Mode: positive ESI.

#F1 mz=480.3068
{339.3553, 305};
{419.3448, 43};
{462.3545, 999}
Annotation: Composition C23H47NO7P+; not identified further. A better scan would help confirm this. Much of the strong signal is not assigned to this ion. Elutes at 8.0 min.

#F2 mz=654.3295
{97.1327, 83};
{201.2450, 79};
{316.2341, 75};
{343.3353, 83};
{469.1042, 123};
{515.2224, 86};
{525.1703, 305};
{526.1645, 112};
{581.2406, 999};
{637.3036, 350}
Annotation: Ion C33H54NO8P2+, likely [M+NH4]+ of C33H50O8P2; structure open. A better scan would help confirm this. (p = 0.75). Elutes at 8.1 min.
Candidates for C33H50O8P2 [M+NH4]+, with the chance of each: CC(C)(C)c1ccc(OP2(=O)OCC3(CO2)COP(=O)(Oc2ccc(C(C)(C)C)cc2C(C)(C)C)OC3)c(C(C)(C)C)c1 (0.28) | something else (0.72)

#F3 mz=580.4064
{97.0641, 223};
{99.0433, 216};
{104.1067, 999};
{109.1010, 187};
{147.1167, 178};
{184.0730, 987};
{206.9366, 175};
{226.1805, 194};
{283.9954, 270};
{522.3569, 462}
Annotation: Best ion formula, uncertain: C28H59N3O7P+. A better scan would help confirm this. (p = 0.72). Elutes at 7.8 min.

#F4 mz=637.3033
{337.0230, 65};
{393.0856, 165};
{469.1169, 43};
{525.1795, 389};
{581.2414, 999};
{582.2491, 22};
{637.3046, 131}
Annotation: Best ion formula, uncertain: C33H51O8P2+. Another ion of the same compound would help confirm this. (p = 0.69). Elutes at 7.9 min.

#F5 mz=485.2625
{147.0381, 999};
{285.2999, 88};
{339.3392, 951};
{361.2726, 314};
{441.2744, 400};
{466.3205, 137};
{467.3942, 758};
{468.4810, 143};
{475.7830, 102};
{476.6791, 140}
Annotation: Composition C23H43NaO7P+; not identified further. A better scan would help confirm this. Elutes at 7.9 min.

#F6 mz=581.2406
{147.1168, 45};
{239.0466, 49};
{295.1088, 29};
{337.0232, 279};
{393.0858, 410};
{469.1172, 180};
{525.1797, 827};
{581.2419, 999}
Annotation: Candidate ion formulas, none certain: C29H43O8P2+ (score 0.26, explains 100%). Neutral losses: C4H8 to 525.1797. Fragments with one fitting formula: 147.1168 C11H15+. Elutes at 8.0 min.

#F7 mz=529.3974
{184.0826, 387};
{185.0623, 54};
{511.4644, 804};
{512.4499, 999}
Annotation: Best ion formula, uncertain: C32H53N2O4+. A better scan would help confirm this. Much of the strong signal is not assigned to this ion. Elutes at 7.9 min.

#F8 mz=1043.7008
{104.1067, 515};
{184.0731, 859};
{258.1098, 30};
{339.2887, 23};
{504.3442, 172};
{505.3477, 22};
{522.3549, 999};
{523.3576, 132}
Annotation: Assigned ions: 184.0731 C5H15NO4P+, 104.1067 C5H14NO+. Composition C52H105N2O14P2+; not identified further. Likely class: Glycerophospholipids. (p = 0.99). Elutes at 7.8 min.

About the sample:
Mass spectrometer: LTQ Velos ETD
Study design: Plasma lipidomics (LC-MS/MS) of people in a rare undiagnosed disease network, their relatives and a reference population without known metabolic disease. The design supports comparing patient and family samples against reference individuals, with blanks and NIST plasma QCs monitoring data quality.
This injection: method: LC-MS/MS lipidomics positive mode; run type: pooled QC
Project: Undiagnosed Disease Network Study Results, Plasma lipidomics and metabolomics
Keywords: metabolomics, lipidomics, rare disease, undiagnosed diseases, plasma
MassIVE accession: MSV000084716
